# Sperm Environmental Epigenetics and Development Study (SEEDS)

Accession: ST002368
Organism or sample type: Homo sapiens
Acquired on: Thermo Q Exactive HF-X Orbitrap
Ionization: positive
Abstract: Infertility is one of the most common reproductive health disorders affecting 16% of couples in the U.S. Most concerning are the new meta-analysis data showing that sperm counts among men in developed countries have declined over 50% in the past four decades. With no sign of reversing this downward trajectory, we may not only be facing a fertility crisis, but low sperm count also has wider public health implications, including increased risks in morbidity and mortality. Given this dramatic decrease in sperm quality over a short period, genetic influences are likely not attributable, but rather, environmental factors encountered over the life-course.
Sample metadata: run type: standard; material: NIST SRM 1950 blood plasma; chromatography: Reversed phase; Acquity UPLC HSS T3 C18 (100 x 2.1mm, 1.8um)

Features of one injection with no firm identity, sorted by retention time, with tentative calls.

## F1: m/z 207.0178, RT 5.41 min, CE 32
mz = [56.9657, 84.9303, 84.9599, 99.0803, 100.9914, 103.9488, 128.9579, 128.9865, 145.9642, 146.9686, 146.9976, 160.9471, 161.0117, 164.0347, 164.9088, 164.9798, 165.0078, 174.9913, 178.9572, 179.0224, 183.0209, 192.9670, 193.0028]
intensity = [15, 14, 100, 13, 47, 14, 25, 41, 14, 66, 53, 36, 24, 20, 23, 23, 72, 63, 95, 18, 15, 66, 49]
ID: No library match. Formula: undetermined. Precursor loses CH4O to 174.9913, C2H2O to 165.0078, C2H4O2 to 146.9976. The spectrum may be mixed.

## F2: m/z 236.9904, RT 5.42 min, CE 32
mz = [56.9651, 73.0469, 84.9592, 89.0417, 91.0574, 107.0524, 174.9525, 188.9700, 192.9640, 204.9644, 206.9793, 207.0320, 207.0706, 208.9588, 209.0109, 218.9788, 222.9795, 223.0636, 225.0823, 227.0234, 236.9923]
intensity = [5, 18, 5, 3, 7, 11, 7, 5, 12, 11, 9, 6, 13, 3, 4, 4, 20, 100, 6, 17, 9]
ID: Reads as siloxane background ion. The spectrum may be mixed.

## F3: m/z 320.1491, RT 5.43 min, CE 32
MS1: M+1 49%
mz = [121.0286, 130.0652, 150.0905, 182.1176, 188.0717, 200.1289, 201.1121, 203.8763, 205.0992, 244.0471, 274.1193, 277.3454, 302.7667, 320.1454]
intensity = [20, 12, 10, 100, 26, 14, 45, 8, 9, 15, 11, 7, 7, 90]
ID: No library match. Formula: undetermined. Fragments with one fitting formula: 130.0652 C9H8N+.

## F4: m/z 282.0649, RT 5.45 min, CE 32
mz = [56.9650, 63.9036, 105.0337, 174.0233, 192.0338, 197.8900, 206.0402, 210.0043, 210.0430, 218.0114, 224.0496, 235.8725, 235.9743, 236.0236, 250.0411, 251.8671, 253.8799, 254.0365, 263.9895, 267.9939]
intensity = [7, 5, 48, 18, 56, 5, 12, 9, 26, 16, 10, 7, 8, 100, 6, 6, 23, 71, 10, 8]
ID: Probably not a sample metabolite as such: calcium adduct ion, CaC12H15N2O2Na+. The spectrum may be mixed.

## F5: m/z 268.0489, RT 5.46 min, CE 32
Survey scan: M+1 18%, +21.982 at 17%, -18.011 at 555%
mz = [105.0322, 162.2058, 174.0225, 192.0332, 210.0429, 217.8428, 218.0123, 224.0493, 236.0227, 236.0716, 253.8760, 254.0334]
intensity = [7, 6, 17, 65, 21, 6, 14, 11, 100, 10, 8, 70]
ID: Probably not a sample metabolite as such: calcium adduct ion, CaC10H14NO5+. This scan alone may not settle the call.

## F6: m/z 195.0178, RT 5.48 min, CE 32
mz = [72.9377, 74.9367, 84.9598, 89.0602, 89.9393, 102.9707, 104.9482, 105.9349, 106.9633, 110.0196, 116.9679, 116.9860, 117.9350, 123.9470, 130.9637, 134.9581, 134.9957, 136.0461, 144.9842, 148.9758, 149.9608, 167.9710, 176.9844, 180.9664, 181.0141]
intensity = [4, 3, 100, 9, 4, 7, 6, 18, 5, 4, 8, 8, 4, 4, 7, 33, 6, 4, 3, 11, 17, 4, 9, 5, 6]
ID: Reads as inorganic or metal-containing ion. The spectrum may be mixed.

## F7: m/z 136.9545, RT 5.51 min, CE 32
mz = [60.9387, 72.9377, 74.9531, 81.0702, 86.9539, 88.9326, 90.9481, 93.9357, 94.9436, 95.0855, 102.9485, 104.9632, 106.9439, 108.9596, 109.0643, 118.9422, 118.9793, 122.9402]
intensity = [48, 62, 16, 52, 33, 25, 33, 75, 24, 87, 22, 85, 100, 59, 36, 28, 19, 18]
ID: Reads as inorganic or metal-containing ion. The spectrum may be mixed.

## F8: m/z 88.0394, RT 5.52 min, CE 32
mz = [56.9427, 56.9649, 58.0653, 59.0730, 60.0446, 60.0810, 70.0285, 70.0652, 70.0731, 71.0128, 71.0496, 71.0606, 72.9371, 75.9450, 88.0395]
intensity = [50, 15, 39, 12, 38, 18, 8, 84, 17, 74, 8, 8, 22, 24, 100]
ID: Peaks explained: 71.0128 C3H3O2+, 70.0285 C3H4NO+, 60.0446 C2H6NO+. C3H6NO2+; most likely C3H5NO2 as [M+H]+. No structure assigned. The spectrum may be mixed.

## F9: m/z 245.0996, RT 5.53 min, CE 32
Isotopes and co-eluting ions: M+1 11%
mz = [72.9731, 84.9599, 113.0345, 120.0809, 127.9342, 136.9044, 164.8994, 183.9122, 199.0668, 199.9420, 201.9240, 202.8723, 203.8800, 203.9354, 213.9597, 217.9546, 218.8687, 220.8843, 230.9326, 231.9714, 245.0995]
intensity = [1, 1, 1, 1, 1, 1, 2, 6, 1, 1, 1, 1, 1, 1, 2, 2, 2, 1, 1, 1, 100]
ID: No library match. Formula: undetermined. Fragments with one fitting formula: 120.0809 C8H10N+, 113.0345 C4H5N2O2+.

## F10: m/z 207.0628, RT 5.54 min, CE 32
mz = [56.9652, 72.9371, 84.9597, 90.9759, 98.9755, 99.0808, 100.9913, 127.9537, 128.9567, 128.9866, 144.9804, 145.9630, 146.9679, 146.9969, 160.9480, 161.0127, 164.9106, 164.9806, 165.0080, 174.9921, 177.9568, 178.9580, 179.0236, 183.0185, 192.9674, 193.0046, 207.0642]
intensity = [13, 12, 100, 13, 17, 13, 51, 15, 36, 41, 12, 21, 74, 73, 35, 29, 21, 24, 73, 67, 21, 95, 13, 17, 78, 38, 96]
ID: Ion formula probably C9H12NaO4+. The call may need more than this one scan. Some main peaks are unassigned, so the spectrum may be mixed. The spectrum may be mixed.

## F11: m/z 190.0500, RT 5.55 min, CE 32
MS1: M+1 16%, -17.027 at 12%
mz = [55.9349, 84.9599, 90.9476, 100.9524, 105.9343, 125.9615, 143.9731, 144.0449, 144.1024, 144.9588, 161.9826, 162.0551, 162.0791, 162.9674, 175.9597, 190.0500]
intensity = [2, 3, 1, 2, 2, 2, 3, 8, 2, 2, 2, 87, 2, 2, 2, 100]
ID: Assigned ions: 162.0551 C9H8NO2+, 144.0449 C9H6NO+. C10H8NO3+; most likely C10H7NO3 as [M+H]+. No structure assigned.
Candidates for C10H7NO3 [M+H]+, with the chance of each: Kynurenic acid, O=C(O)c1cc(=O)c2ccccc2[nH]1 (0.23); 8-hydroxy-2-quinolinecarboxylic acid, O=C(O)c1ccc2cccc(O)c2n1 (0.07); not listed (0.70)

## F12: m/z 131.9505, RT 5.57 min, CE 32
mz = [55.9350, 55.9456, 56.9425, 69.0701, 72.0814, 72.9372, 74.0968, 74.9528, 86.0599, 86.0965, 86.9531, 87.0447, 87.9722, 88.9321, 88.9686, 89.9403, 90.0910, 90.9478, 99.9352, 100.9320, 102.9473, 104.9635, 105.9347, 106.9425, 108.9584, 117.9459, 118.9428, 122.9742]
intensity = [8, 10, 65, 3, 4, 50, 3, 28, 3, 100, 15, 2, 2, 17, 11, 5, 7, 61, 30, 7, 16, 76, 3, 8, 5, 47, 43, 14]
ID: Reads as inorganic or metal-containing ion. The spectrum may be mixed.

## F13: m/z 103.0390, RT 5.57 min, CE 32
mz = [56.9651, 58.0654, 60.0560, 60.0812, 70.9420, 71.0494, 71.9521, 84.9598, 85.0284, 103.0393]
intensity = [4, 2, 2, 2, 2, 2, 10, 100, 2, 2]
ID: C4H7O3+; most likely C4H6O3 as [M+H]+. No structure assigned. Some main peaks are unassigned, so the spectrum may be mixed. The spectrum may be mixed.

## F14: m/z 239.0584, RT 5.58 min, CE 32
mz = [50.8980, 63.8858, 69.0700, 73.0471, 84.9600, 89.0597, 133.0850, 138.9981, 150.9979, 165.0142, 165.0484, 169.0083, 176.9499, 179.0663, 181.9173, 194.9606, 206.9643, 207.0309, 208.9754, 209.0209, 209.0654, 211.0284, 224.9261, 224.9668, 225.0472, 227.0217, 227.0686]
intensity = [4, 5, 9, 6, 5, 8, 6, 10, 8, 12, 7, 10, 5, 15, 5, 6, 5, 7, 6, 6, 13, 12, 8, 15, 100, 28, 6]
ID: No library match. Formula: undetermined. Fragments with one fitting formula: 89.0597 C4H9O2+, 69.0700 C5H9+. The spectrum may be mixed.

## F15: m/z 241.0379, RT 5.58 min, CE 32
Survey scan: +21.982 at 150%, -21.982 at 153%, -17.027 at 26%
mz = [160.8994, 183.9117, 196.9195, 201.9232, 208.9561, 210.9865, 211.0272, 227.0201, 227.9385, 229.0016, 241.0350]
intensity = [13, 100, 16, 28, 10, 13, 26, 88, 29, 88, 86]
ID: Reads as metal adduct ion.
